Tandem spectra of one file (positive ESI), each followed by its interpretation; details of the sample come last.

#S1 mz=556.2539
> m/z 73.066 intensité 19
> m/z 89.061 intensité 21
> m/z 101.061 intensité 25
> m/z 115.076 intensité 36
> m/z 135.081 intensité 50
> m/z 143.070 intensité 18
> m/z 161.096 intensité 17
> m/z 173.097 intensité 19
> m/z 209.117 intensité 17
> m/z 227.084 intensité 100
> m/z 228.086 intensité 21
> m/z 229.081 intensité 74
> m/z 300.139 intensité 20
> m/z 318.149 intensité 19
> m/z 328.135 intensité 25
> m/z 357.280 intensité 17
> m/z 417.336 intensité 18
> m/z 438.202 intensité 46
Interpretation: Ion formula probably C30H38NO9+. Another ion of the same compound would help confirm this. (p = 0.80). RT 738 s.
Peak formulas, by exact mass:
73.066: C4H9O+
89.061: C4H9O2+
101.061: C5H9O2+
115.076: C6H11O2+
135.081: C9H11O+
143.070: C7H11O3+
161.096: C11H13O+
173.097: C12H13O+
209.117: C12H17O3+
300.139: C21H18NO+
318.149: C21H20NO2+

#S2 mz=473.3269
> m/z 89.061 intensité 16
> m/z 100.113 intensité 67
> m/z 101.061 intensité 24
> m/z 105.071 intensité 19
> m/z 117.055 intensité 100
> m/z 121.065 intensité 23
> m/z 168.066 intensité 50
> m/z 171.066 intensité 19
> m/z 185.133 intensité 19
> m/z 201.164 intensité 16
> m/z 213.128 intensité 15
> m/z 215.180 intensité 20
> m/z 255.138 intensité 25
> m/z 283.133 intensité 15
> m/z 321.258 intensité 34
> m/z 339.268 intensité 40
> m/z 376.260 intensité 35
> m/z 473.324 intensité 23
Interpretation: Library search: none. No formula scored well. Low-mass fragments fit 121.065 C8H9O+, 117.055 C5H9O3+, 105.071 C8H9+, 101.061 C5H9O2+, 100.113 C6H14N+, 89.061 C4H9O2+. Often a marker: 89.061 (polyethylene glycol unit); isomers are possible. RT 738 s.

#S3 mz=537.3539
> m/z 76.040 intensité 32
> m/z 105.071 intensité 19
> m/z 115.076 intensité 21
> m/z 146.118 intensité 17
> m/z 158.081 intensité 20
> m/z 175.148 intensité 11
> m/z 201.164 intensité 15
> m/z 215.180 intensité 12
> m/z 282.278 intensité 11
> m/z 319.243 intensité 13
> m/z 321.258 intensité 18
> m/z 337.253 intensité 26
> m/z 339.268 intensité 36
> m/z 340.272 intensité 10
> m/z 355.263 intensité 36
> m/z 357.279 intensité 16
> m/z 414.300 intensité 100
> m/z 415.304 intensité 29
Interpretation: Tentatively CC(CCC(=O)NCC(=O)O)C1CCC2C3C(O)CC4CC(NC(CO)C(=O)O)CCC4(C)C3CCC12C or a related isomer (C29H48N2O7, [M+H]+). Likely class: Steroids and steroid derivatives. A better scan would help confirm this. (p = 0.62). RT 730 s.
Peak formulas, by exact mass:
76.040: C2H6NO2+
105.071: C8H9+
115.076: C6H11O2+
146.118: C7H16NO2+
158.081: C7H12NO3+
175.148: C13H19+
201.164: C15H21+
215.180: C16H23+
339.268: C24H35O+ (loss of C5H14N2O6)
355.263: C24H35O2+ (loss of C5H14N2O5)
357.279: C24H37O2+ (loss of C5H12N2O5)
414.300: C26H40NO3+ (loss of C3H9NO4)

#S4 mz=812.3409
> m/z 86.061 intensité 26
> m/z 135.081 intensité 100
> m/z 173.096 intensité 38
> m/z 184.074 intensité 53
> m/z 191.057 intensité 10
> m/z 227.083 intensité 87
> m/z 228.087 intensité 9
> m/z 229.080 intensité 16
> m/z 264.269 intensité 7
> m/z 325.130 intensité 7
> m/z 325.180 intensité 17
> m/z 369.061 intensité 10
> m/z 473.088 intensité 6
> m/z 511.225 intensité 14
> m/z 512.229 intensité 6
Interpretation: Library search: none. No formula scored well. Low-mass fragments fit 135.081 C9H11O+, 86.061 C4H8NO+. RT 731 s.

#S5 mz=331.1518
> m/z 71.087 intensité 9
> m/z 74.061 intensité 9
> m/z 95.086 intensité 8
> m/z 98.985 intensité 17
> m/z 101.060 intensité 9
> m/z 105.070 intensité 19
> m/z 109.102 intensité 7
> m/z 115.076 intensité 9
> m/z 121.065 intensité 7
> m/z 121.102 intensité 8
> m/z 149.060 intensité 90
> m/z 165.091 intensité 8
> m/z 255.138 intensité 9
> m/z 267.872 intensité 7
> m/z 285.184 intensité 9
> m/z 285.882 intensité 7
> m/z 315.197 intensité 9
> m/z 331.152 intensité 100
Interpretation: Ion formula probably C17H24NaO5+. (p = 0.72). RT 732 s.
Peak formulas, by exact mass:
71.087: C5H11+
95.086: C7H11+
101.060: C5H9O2+
105.070: C8H9+
109.102: C8H13+
115.076: C6H11O2+
121.065: C8H9O+
121.102: C9H13+
149.060: C9H9O2+ (loss of C8H15NaO3)
165.091: C10H13O2+ (loss of C7H11NaO3)
255.138: C17H19O2+ (loss of H5NaO3)
331.152: precursor

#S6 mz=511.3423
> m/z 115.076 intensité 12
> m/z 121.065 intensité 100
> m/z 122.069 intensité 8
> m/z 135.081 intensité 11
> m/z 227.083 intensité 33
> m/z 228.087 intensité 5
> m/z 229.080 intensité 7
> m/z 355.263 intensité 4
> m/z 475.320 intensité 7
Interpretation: Likely formula C32H46O5 ([M+H]+, ion C32H47O5+). (p = 0.79). RT 741 s.
Peak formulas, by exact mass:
115.076: C6H11O2+
121.065: C8H9O+
135.081: C9H11O+
355.263: C24H35O2+ (loss of C8H12O3)
475.320: C32H43O3+ (loss of 2 H2O)

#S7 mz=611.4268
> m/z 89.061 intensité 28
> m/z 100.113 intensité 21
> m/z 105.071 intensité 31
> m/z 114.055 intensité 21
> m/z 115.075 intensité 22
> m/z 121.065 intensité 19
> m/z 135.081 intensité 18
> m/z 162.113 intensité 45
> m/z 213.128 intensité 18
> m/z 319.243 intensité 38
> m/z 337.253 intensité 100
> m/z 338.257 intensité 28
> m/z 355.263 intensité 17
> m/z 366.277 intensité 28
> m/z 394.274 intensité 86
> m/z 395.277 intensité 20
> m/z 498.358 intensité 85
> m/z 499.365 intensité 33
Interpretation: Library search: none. No formula scored well. Low-mass fragments fit 121.065 C8H9O+, 114.055 C5H8NO2+, 105.071 C8H9+, 89.061 C4H9O2+. Often a marker: 89.061 (polyethylene glycol unit); isomers are possible. RT 732 s.

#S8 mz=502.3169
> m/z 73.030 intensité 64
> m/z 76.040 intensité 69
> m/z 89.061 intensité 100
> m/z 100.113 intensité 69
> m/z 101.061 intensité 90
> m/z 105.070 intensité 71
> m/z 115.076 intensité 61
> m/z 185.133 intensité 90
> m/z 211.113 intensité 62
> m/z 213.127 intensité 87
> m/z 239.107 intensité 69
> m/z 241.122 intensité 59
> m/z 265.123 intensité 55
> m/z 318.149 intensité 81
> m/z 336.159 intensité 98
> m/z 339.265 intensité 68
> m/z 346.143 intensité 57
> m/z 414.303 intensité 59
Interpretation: Ion formula probably C29H44NO6+. Another ion of the same compound would help confirm this. (p = 0.75). RT 737 s.
Peak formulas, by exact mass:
73.030: C3H5O2+
76.040: C2H6NO2+
100.113: C6H14N+
101.061: C5H9O2+
105.070: C8H9+
115.076: C6H11O2+
185.133: C14H17+
211.113: C15H15O+
213.127: C15H17O+
239.107: C16H15O2+
241.122: C16H17O2+
265.123: C18H17O2+
336.159: C18H24O6+•
346.143: C19H22O6+•
414.303: C26H40NO3+ (loss of C3H4O3)

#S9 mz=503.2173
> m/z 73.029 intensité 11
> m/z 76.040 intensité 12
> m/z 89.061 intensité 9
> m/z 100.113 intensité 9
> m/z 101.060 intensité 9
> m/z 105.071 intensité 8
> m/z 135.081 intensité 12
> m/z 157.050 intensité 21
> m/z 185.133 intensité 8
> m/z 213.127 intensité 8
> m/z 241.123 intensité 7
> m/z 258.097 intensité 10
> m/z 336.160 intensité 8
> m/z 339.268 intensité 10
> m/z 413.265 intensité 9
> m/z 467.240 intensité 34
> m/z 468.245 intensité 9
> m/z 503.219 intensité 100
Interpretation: Likely formula C26H37ClO6 ([M+Na]+, ion C26H37ClNaO6+). Another ion of the same compound would help confirm this. (p = 0.84). RT 730 s.
Peak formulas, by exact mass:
73.029: C3H5O2+
101.060: C5H9O2+
105.071: C8H9+
135.081: C9H11O+
157.050: C7H9O4+
185.133: C14H17+
213.127: C15H17O+
241.123: C16H17O2+
339.268: C22H36NaO+ (loss of C4HClO5)
467.240: C26H36NaO6+ (loss of HCl)
503.219: precursor

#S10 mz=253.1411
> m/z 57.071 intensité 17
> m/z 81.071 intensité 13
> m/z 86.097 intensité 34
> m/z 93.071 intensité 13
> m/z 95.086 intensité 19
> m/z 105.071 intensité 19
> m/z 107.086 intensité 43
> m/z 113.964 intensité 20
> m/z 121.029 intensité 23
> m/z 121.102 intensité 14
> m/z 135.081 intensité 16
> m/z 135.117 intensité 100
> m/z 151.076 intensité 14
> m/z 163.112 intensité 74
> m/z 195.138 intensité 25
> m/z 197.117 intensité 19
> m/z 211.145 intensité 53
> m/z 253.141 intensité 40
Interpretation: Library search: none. No formula scored well. Low-mass fragments fit 95.086 C7H11+, 86.097 C5H12N+, 81.071 C6H9+. Often a marker: 86.097 (leucine or isoleucine immonium); isomers are possible. RT 734 s.

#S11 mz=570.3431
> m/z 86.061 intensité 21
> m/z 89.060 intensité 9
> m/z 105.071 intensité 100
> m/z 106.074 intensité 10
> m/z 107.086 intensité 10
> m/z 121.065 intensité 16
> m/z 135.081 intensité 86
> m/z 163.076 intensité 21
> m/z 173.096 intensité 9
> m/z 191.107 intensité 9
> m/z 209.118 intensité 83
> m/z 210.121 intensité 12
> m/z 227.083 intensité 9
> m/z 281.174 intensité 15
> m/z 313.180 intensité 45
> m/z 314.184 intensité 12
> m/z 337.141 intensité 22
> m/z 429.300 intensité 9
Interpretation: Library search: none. No formula scored well. Low-mass fragments fit 135.081 C9H11O+, 121.065 C8H9O+, 107.086 C8H11+, 105.071 C8H9+, 89.060 C4H9O2+, 86.061 C4H8NO+. RT 736 s.

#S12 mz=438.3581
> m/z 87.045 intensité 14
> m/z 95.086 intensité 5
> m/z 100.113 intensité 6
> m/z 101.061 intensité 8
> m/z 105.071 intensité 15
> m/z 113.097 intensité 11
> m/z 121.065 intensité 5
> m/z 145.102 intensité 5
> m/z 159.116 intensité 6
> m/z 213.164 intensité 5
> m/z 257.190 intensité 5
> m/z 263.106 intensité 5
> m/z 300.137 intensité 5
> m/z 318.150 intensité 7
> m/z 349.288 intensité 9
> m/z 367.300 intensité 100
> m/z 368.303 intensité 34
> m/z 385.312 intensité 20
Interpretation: Likely formula C26H44O4 ([M+NH4]+, ion C26H48NO4+). (p = 0.85). RT 740 s.
Chance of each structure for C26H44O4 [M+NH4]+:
CCC(=O)CCC(C)C1CCC2C3C(O)CC4CC(O)CCC4(C)C3CC(O)C12C: 26%
not listed: 74%
Peak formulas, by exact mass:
87.045: C4H7O2+
95.086: C7H11+
101.061: C5H9O2+
105.071: C8H9+
113.097: C7H13O+
121.065: C8H9O+
145.102: C11H13+
159.116: C12H15+
213.164: C16H21+
349.288: C26H37+ (loss of H11NO4)
367.300: C26H39O+ (loss of H9NO3)
385.312: C26H41O2+ (loss of 2 H2O + NH3)

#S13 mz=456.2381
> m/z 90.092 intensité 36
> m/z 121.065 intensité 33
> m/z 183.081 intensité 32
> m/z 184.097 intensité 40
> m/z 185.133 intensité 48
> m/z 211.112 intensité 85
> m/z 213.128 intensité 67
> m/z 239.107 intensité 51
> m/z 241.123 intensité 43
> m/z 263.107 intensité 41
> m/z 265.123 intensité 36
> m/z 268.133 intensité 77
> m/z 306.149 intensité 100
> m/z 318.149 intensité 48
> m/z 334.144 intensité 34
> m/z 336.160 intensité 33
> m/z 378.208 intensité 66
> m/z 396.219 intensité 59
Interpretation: Ion formula probably C26H34NO6+. (p = 0.77). RT 730 s.
Chance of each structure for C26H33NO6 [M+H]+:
Erythroskyrin, CC1CC2OC(C=CC=CC=CC=CC=CC(O)=C3C(=O)C(C(C)C)N(C)C3=O)C(O)C2O1: 18%
CCC12C=C(C)C3C(C)C(C4CCC(O)C(C)O4)C4=CC(=O)C=C(O1)C43NC(=O)C(C)=C2O: 4%
not listed: 78%
Peak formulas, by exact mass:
90.092: C4H12NO+
121.065: C8H9O+
183.081: C13H11O+
184.097: C9H14NO3+
185.133: C14H17+
211.112: C15H15O+
213.128: C15H17O+
239.107: C16H15O2+
241.123: C16H17O2+
263.107: C18H15O2+ (loss of C8H19NO4)
265.123: C18H17O2+ (loss of C8H17NO4)
268.133: C17H18NO2+ (loss of C9H16O4)
306.149: C20H20NO2+ (loss of C6H14O4)
334.144: C18H22O6+•
336.160: C21H22NO3+ (loss of C5H12O3)
378.208: C24H28NO3+ (loss of C2H6O3)
396.219: C24H30NO4+ (loss of C2H4O2)

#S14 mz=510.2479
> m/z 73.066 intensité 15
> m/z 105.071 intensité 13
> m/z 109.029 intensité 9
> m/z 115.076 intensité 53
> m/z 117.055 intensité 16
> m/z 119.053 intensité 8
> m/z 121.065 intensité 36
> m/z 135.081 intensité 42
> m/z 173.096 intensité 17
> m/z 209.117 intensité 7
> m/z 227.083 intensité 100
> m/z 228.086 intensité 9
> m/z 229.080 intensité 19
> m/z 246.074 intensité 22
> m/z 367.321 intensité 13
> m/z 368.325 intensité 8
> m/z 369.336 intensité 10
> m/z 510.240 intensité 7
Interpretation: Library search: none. No formula scored well. Low-mass fragments fit 135.081 C9H11O+, 121.065 C8H9O+, 117.055 C5H9O3+, 115.076 C6H11O2+, 109.029 C6H5O2+, 105.071 C8H9+, 73.066 C4H9O+. RT 739 s.

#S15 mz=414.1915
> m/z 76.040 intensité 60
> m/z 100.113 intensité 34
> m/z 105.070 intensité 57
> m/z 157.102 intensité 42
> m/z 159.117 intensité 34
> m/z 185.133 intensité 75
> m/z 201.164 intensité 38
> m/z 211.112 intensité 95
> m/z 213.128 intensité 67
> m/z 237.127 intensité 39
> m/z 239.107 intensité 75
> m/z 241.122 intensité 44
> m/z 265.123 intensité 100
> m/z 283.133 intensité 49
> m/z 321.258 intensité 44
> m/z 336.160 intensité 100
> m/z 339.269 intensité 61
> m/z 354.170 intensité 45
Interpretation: Ion formula probably C23H28NO6+. (p = 0.83). RT 734 s.
Peak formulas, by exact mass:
76.040: C2H6NO2+
100.113: C6H14N+
105.070: C8H9+
157.102: C12H13+
159.117: C12H15+
185.133: C14H17+
201.164: C15H21+
211.112: C15H15O+
213.128: C15H17O+
237.127: C17H17O+ (loss of C6H11NO5)
239.107: C16H15O2+ (loss of C7H13NO4)
241.122: C16H17O2+ (loss of C7H11NO4)
265.123: C18H17O2+ (loss of C5H11NO4)
283.133: C18H19O3+ (loss of C5H9NO3)
336.160: C21H22NO3+ (loss of C2H6O3)
354.170: C21H24NO4+ (loss of C2H4O2)

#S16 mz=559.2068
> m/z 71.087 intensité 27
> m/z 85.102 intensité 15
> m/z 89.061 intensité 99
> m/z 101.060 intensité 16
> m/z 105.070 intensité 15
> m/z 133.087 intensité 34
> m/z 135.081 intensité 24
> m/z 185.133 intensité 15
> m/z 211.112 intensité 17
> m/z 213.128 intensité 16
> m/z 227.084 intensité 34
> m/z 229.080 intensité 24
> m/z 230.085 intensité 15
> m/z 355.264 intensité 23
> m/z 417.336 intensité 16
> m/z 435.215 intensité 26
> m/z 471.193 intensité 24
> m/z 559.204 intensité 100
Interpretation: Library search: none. No formula scored well. Low-mass fragments fit 135.081 C9H11O+, 133.087 C6H13O3+, 105.070 C8H9+, 101.060 C5H9O2+, 89.061 C4H9O2+, 85.102 C6H13+, 71.087 C5H11+. Often a marker: 133.087 (polyethylene glycol unit), 89.061 (polyethylene glycol unit); isomers are possible. RT 731 s.

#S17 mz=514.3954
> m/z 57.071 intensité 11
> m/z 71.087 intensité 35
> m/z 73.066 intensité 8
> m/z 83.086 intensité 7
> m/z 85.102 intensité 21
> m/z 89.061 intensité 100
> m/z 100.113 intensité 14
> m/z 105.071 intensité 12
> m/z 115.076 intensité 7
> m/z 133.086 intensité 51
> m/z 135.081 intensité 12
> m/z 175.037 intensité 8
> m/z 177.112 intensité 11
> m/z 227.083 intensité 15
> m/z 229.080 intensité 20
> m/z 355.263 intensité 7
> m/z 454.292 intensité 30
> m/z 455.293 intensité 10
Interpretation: Tentatively CCCCCCCCCOCCOCCOCCOCCOCCOCCOCCOCCO or a related isomer (C25H52O9, [M+NH4]+). (p = 0.50). RT 734 s.
Chance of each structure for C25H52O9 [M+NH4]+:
CCCCCCCCCOCCOCCOCCOCCOCCOCCOCCOCCO: 18%
not listed: 82%
Peak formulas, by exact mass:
71.087: C5H11+
73.066: C4H9O+
83.086: C6H11+
85.102: C6H13+
89.061: C4H9O2+
105.071: C8H9+
115.076: C6H11O2+
133.086: C6H13O3+
135.081: C9H11O+
177.112: C8H17O4+

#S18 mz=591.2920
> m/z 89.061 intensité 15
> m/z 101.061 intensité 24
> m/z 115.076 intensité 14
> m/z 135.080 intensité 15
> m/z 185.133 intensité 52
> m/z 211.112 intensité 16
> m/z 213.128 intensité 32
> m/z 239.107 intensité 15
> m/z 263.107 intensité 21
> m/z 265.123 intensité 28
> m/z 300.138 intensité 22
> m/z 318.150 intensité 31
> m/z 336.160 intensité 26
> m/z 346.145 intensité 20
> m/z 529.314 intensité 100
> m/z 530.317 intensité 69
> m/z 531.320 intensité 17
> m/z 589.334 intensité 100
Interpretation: Ion formula probably C30H43N2O10+. Another ion of the same compound would help confirm this. (p = 0.74). RT 734 s.
Peak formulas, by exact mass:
89.061: C4H9O2+
101.061: C5H9O2+
115.076: C6H11O2+
135.080: C9H11O+
185.133: C14H17+
211.112: C15H15O+
213.128: C15H17O+
239.107: C16H15O2+
263.107: C18H15O2+
265.123: C18H17O2+
300.138: C21H18NO+
318.150: C21H20NO2+
336.160: C21H22NO3+

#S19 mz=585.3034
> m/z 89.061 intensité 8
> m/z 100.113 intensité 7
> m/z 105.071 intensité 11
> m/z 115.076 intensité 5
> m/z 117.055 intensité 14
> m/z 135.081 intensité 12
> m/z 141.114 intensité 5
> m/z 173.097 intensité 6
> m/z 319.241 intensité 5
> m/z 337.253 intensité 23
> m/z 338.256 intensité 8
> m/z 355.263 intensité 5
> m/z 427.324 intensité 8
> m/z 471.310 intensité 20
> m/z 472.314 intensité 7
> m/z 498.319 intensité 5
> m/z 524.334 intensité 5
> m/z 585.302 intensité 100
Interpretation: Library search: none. No formula scored well. Low-mass fragments fit 141.114 C6H13N4+, 135.081 C9H11O+, 117.055 C5H9O3+, 115.076 C6H11O2+, 105.071 C8H9+, 100.113 C6H14N+, 89.061 C4H9O2+. Often a marker: 89.061 (polyethylene glycol unit); isomers are possible. RT 728 s.

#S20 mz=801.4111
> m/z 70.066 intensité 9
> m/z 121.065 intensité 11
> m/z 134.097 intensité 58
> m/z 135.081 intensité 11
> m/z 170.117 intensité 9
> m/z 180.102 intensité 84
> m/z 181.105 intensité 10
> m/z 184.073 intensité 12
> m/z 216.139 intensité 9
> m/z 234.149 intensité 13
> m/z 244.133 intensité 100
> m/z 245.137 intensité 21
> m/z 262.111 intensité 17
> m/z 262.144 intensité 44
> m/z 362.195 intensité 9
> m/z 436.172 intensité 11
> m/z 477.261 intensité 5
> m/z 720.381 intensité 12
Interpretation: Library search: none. No formula scored well. Low-mass fragments fit 135.081 C9H11O+, 134.097 C9H12N+, 70.066 C4H8N+. RT 730 s.

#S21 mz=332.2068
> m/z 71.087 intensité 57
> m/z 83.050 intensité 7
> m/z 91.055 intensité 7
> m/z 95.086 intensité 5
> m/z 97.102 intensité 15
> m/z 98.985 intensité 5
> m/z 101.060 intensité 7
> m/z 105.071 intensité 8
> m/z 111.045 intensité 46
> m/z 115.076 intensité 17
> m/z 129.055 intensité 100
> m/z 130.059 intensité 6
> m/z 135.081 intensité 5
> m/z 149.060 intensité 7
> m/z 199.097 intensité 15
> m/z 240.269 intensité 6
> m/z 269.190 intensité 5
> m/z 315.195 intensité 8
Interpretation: Likely formula C16H26O6 ([M+NH4]+, ion C16H30NO6+). (p = 0.84). RT 740 s.
Peak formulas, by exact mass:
71.087: C5H11+
83.050: C5H7O+
91.055: C7H7+
95.086: C7H11+
97.102: C7H13+
101.060: C5H9O2+
105.071: C8H9+
111.045: C6H7O2+
115.076: C6H11O2+
129.055: C6H9O3+
135.081: C9H11O+ (loss of C7H19NO5)
149.060: C9H9O2+ (loss of C7H21NO4)
199.097: C10H15O4+ (loss of C6H15NO2)

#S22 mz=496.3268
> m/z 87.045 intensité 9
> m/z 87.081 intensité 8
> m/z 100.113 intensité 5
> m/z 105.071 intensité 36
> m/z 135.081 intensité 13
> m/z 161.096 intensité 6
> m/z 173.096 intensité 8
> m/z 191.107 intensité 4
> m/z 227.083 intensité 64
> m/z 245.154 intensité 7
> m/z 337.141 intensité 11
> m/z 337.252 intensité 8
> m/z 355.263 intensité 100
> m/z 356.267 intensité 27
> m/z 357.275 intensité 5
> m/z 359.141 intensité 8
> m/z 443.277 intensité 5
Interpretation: Tentatively CC(=O)C(=O)OC1CCC2(C)C(C1)CC(O)C1C2CC(O)C2(C)C(C(C)CCC(=O)O)CCC12 or a related isomer (C27H42O7, [M+NH4]+). (p = 0.51). RT 730 s.
Chance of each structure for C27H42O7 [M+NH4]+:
CC(=O)C(=O)OC1CCC2(C)C(C1)CC(O)C1C2CC(O)C2(C)C(C(C)CCC(=O)O)CCC12: 35%
COC(=O)CCC(C)C1CCC2C3C(OC=O)CC4CC(O)CCC4(C)C3CC(OC=O)C12C: 3%
not listed: 62%
Peak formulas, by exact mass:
87.045: C4H7O2+
87.081: C5H11O+
105.071: C8H9+
135.081: C9H11O+
161.096: C11H13O+
173.096: C12H13O+
191.107: C12H15O2+
245.154: C16H21O2+
337.252: C24H33O+ (loss of C3H13NO6)
355.263: C24H35O2+ (loss of C3H11NO5)

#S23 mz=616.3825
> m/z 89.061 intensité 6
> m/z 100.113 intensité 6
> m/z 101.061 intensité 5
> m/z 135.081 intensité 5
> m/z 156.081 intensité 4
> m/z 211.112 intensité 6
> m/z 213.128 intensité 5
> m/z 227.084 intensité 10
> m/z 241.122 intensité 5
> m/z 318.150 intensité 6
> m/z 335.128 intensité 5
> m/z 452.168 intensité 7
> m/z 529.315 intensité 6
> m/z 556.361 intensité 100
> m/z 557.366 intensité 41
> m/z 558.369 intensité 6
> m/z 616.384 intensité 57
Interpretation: Ion formula probably C33H55NNaO8+. (p = 0.51). RT 733 s.
Peak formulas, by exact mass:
100.113: C6H14N+
101.061: C5H9O2+
135.081: C9H11O+
156.081: C11H10N+
211.112: C15H15O+
213.128: C15H17O+
241.122: C16H17O2+
318.150: C21H20NO2+
556.361: C31H51NNaO6+ (loss of C2H4O2)
616.384: precursor

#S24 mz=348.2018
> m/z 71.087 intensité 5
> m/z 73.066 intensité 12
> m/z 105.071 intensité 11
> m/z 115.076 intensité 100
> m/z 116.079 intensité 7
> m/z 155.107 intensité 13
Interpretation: Likely formula C16H26O7 ([M+NH4]+, ion C16H30NO7+). A better scan would help confirm this. (p = 0.83). RT 736 s.
Peak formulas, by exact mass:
71.087: C5H11+
73.066: C4H9O+
105.071: C8H9+
115.076: C6H11O2+
155.107: C9H15O2+ (loss of C7H15NO5)

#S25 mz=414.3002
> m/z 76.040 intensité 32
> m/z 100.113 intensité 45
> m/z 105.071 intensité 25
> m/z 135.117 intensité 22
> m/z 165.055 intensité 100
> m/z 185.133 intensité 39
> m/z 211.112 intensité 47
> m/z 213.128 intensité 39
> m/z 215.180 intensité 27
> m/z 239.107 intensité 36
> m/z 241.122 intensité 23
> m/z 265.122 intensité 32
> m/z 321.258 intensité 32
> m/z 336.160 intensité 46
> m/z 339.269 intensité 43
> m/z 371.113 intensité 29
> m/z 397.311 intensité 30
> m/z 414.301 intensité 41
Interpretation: Ion formula probably C26H40NO3+. (p = 0.84). RT 741 s.
Chance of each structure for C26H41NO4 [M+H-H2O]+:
CC(CCC(=O)NCC(=O)O)C1CCC2C3CC=C4CC(O)CCC4(C)C3CCC12C: 18%
not listed: 82%
Peak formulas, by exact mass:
76.040: C2H6NO2+
100.113: C6H14N+
105.071: C8H9+
135.117: C10H15+
165.055: C9H9O3+
185.133: C14H17+
211.112: C15H15O+
213.128: C15H17O+
215.180: C16H23+ (loss of C10H17NO3)
241.122: C16H17O2+ (loss of C10H23NO)
321.258: C24H33+ (loss of C2H7NO3)
339.269: C24H35O+ (loss of C2H5NO2)
414.301: precursor

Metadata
Organism or sample type: Fusarium fujikuroi
Instrument: Q Exactive
Medium: low-nitrogen ICI medium (6 mM NH4NO3)
Material: culture extract
Treatment: unconditioned medium control
Study: Fusarium
